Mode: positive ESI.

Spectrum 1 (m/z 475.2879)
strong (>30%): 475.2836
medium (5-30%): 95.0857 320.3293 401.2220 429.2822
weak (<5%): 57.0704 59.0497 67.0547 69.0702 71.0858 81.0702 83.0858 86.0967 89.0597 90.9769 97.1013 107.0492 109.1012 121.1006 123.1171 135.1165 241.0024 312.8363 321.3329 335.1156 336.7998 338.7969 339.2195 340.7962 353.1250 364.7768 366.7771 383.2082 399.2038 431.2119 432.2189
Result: By mass alone: 123.1171 C9H15+, 109.1012 C8H13+, 107.0492 C7H7O+, 97.1013 C7H13+, 95.0857 C7H11+, 89.0597 C4H9O2+, 86.0967 C5H12N+, 83.0858 C6H11+, 81.0702 C6H9+, 71.0858 C5H11+, 69.0702 C5H9+, 67.0547 C5H7+, 59.0497 C3H7O+, 57.0704 C4H9+. Possible markers: 89.0597 (polyethylene glycol unit), 86.0967 (leucine or isoleucine immonium). No confident formula. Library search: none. Elutes at 38.1 min.

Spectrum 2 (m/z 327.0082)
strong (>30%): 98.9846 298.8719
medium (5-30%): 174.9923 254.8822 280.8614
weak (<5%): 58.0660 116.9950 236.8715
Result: Ion formula probably C9H19Cl3O4P+. Elutes at 38.1 min.

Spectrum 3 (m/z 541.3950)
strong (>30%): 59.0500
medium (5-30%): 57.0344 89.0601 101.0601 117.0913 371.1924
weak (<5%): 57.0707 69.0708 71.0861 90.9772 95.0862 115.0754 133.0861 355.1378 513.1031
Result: Tentatively PPG (9), CC(O)COC(C)COC(C)COC(C)COC(C)COC(C)COC(C)COC(C)COC(C)CO (C27H56O10, [M+H]+). Likely class: Organooxygen compounds. (p = 0.62). Elutes at 38.1 min.
Annotated peaks: m/z 371.1924 C15H31O10+ loss of C12H26 | m/z 117.0913 C6H13O2+ | m/z 115.0754 C6H11O2+ | m/z 101.0601 C5H9O2+ | m/z 89.0601 C4H9O2+ | m/z 59.0500 C3H7O+ | m/z 57.0707 C4H9+ | m/z 57.0344 C3H5O+
Candidates for C27H56O10 [M+H]+, with the chance of each: PPG (9), CC(O)COC(C)COC(C)COC(C)COC(C)COC(C)COC(C)COC(C)COC(C)CO 0.62 | something else 0.38

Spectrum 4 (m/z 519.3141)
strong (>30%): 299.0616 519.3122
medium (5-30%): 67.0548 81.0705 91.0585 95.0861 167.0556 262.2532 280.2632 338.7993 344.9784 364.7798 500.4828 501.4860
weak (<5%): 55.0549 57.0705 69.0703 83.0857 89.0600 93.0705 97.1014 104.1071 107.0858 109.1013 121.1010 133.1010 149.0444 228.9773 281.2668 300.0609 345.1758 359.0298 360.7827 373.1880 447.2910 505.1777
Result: Reads as siloxane background ion. A better scan would help confirm this. (p = 0.93). Elutes at 38.1 min.

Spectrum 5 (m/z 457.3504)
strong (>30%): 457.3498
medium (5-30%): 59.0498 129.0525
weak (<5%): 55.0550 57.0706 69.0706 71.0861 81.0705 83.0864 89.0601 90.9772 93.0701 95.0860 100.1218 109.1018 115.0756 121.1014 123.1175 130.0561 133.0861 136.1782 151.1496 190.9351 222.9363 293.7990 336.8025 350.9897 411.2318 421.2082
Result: By mass alone: 133.0861 C6H13O3+, 123.1175 C9H15+, 121.1014 C9H13+, 115.0756 C6H11O2+, 109.1018 C8H13+, 95.0860 C7H11+, 93.0701 C7H9+, 89.0601 C4H9O2+, 83.0864 C6H11+, 81.0705 C6H9+, 71.0861 C5H11+, 69.0706 C5H9+, 59.0498 C3H7O+, 57.0706 C4H9+, 55.0550 C4H7+. No confident formula. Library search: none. Elutes at 38.1 min.

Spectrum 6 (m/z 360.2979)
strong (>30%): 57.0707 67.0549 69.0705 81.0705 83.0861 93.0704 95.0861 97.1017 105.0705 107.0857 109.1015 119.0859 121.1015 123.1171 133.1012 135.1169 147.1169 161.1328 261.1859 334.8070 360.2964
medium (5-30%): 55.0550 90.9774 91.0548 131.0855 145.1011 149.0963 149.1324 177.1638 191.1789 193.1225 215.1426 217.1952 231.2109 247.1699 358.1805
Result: By mass alone: 149.1324 C11H17+, 149.0963 C10H13O+, 147.1169 C11H15+, 145.1011 C11H13+, 135.1169 C10H15+, 133.1012 C10H13+, 131.0855 C10H11+, 123.1171 C9H15+, 121.1015 C9H13+, 119.0859 C9H11+, 109.1015 C8H13+, 107.0857 C8H11+, 105.0705 C8H9+, 97.1017 C7H13+, 95.0861 C7H11+, 93.0704 C7H9+, 91.0548 C7H7+, 83.0861 C6H11+, 81.0705 C6H9+, 69.0705 C5H9+, 67.0549 C5H7+, 57.0707 C4H9+, 55.0550 C4H7+. Possible markers: 91.0548 (benzyl or tropylium). No confident formula. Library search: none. Elutes at 38.2 min.

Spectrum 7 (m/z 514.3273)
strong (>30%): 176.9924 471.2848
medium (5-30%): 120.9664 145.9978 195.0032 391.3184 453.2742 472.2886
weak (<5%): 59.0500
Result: Likely the lipid LPE O-20:2 (C25H50NO6P, [M+Na]+). (p = 0.70). Elutes at 38.2 min.
Annotated peaks: m/z 471.2848 C23H45NaO6P+ loss of C2H5N | m/z 453.2742 C23H43NaO5P+ loss of C2H7NO | m/z 391.3184 C23H44NaO3+ loss of C2H6NO3P | m/z 195.0032 C3H9NaO6P+ | m/z 176.9924 C3H7NaO5P+ | m/z 145.9978 C2H6NNaO3P+ | m/z 59.0500 C3H7O+

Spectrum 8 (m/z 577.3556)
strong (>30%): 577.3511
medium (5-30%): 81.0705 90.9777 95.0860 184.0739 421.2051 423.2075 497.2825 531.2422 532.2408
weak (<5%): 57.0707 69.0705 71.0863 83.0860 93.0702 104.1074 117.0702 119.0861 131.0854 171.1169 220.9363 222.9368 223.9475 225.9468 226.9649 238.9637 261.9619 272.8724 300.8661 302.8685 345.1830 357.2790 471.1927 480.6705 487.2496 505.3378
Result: By mass alone: 171.1169 C13H15+, 131.0854 C10H11+, 119.0861 C9H11+, 117.0702 C9H9+, 104.1074 C5H14NO+, 95.0860 C7H11+, 93.0702 C7H9+, 83.0860 C6H11+, 81.0705 C6H9+, 71.0863 C5H11+, 69.0705 C5H9+, 57.0707 C4H9+. Possible markers: 104.1074 (choline). No confident formula. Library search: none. Elutes at 38.2 min.

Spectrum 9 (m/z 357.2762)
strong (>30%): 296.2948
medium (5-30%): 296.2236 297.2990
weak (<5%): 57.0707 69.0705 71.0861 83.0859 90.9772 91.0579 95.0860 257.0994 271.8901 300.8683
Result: Ion formula C22H38NaO2+; adduct and structure open. This ion alone may not settle the call. Elutes at 38.2 min.

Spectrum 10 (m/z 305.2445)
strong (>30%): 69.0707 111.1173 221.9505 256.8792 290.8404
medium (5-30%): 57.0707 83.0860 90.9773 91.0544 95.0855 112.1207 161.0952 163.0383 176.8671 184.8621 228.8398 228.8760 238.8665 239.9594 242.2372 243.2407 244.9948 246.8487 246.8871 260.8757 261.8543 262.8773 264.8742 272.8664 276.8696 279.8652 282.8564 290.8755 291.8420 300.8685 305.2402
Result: By mass alone: 111.1173 C8H15+, 95.0855 C7H11+, 91.0544 C7H7+, 83.0860 C6H11+, 69.0707 C5H9+, 57.0707 C4H9+. No confident formula. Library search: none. Elutes at 38.2 min.

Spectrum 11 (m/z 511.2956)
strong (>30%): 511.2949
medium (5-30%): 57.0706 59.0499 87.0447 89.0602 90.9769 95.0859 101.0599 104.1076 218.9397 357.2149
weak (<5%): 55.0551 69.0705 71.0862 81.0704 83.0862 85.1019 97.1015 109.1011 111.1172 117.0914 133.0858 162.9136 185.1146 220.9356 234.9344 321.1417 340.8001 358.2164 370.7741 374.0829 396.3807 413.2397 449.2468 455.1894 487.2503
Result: By mass alone: 117.0914 C6H13O2+, 111.1172 C8H15+, 109.1011 C8H13+, 104.1076 C5H14NO+, 101.0599 C5H9O2+, 97.1015 C7H13+, 95.0859 C7H11+, 89.0602 C4H9O2+, 87.0447 C4H7O2+, 85.1019 C6H13+, 83.0862 C6H11+, 81.0704 C6H9+, 71.0862 C5H11+, 69.0705 C5H9+, 59.0499 C3H7O+, 57.0706 C4H9+. Possible markers: 104.1076 (choline), 89.0602 (polyethylene glycol unit). No confident formula. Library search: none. Elutes at 38.2 min.

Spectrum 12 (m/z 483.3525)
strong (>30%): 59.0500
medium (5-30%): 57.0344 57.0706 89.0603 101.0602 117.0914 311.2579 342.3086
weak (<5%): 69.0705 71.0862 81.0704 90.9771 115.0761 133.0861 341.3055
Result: [M+H]+ of C24H50O9; probably PPG (8), CC(O)COC(C)COC(C)COC(C)COC(C)COC(C)COC(C)COC(C)CO or a near isomer. Likely class: Organooxygen compounds. (p = 0.81). Elutes at 38.3 min.
Annotated peaks: m/z 133.0861 C6H13O3+ | m/z 117.0914 C6H13O2+ | m/z 101.0602 C5H9O2+ | m/z 89.0603 C4H9O2+ | m/z 71.0862 C5H11+ | m/z 59.0500 C3H7O+ | m/z 57.0706 C4H9+ | m/z 57.0344 C3H5O+
Candidates for C24H50O9 [M+H]+, with the chance of each: PPG (8), CC(O)COC(C)COC(C)COC(C)COC(C)COC(C)COC(C)COC(C)CO 0.23 | CC(O)COC(C)COC(C)COC(C)COCC(C)OCC(C)OCC(C)OCC(C)O 0.13 | something else 0.64

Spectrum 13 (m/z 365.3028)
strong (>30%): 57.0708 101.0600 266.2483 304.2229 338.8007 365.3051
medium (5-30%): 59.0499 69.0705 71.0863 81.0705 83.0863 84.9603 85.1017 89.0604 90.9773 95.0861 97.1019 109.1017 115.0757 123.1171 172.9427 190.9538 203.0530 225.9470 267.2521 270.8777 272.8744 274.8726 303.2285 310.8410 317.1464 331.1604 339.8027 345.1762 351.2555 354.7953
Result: Ion formula probably C21H42NaO3+. Some main peaks are unassigned, so the spectrum may be mixed. Elutes at 38.3 min.

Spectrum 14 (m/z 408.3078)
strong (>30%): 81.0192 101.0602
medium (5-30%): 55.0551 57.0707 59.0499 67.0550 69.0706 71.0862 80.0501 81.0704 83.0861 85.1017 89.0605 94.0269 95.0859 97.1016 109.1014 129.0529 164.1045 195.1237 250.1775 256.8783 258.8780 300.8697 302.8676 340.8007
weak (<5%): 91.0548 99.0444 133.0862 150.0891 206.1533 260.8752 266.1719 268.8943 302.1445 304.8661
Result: By mass alone: 109.1014 C8H13+, 101.0602 C5H9O2+, 97.1016 C7H13+, 95.0859 C7H11+, 89.0605 C4H9O2+, 85.1017 C6H13+, 83.0861 C6H11+, 81.0704 C6H9+, 80.0501 C5H6N+, 71.0862 C5H11+, 69.0706 C5H9+, 67.0550 C5H7+, 59.0499 C3H7O+. Possible markers: 89.0605 (polyethylene glycol unit). No confident formula. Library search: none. Elutes at 38.3 min.

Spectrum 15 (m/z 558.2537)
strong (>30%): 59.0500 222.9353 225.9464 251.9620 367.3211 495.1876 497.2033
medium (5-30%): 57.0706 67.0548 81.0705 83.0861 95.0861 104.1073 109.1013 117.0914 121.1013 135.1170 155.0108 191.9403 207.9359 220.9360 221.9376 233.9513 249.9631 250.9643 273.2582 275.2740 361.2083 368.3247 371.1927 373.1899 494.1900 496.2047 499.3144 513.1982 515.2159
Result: Neutral losses: C2H7N to 513.1982. By mass alone: 135.1170 C10H15+, 121.1013 C9H13+, 117.0914 C6H13O2+, 109.1013 C8H13+, 104.1073 C5H14NO+, 95.0861 C7H11+, 83.0861 C6H11+, 81.0705 C6H9+, 67.0548 C5H7+, 57.0706 C4H9+. No confident formula. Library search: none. Elutes at 38.3 min.

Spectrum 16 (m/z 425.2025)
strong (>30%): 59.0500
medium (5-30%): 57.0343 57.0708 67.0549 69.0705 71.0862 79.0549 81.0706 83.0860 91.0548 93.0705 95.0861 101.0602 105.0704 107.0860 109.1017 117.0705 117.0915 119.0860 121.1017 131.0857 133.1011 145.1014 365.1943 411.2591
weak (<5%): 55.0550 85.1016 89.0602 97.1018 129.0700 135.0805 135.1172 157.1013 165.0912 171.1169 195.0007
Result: Ranked ion formulas (unconfirmed): C18H33O11+ (87% of fragment height); C19H29N4O7+ (87% of fragment height). The first would be C18H32O11 as [M+H]+. If C18H33O11+: assigned ions: 171.1169 C13H15+, 145.1014 C11H13+, 133.1011 C10H13+, 131.0857 C10H11+, 121.1017 C9H13+, 119.0860 C9H11+, 117.0915 C6H13O2+, 117.0705 C9H9+, 109.1017 C8H13+, 107.0860 C8H11+, 105.0704 C8H9+, 101.0602 C5H9O2+, 97.1018 C7H13+, 95.0861 C7H11+, 93.0705 C7H9+, 91.0548 C7H7+, 89.0602 C4H9O2+, 83.0860 C6H11+, 81.0706 C6H9+, 79.0549 C6H7+, 71.0862 C5H11+, 69.0705 C5H9+, 67.0549 C5H7+, 59.0500 C3H7O+, 57.0708 C4H9+, 57.0343 C3H5O+. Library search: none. Elutes at 38.3 min.

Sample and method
Organism or sample type: Bathymodiolus puteoserpentis
Mass spectrometer: Q Exactive
Preparation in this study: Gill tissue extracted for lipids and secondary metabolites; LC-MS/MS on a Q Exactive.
Sample: material: gill tissue
Project: Bathymodiolus comp
